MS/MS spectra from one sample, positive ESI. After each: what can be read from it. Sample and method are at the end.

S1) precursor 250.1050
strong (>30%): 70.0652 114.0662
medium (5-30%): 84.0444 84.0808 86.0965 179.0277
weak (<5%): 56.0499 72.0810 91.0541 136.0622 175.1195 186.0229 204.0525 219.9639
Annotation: Small ions: 114.0662 C4H8N3O+, 86.0965 C5H12N+, 84.0808 C5H10N+, 84.0444 C4H6NO+, 70.0652 C4H8N+. Commonly read as 70.0652 (proline immonium), though other structures fit. It comes off at 1.1 min.

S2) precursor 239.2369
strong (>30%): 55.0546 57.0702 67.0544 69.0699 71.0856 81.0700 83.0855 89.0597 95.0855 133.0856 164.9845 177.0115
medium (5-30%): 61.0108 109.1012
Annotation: Small ions: 109.1012 C8H13+, 95.0855 C7H11+, 83.0855 C6H11+, 81.0700 C6H9+, 71.0856 C5H11+, 69.0699 C5H9+, 67.0544 C5H7+, 57.0702 C4H9+, 55.0546 C4H7+. It comes off at 1.2 min.

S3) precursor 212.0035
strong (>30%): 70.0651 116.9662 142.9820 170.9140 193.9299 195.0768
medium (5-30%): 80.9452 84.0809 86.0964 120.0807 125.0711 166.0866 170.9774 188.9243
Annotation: Unknown. It comes off at 1.2 min.

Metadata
Source: Mus musculus
Acquired on: Q Exactive
Material: large intestine tissue
Treatment: Trypanosoma cruzi infection
Time: 89 days post infection
Health: Chagas disease
Method: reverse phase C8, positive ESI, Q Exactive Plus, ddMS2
Setting: 2.5 cm from anus
Study: Mice GIMap Large-Intestine Positive
Repository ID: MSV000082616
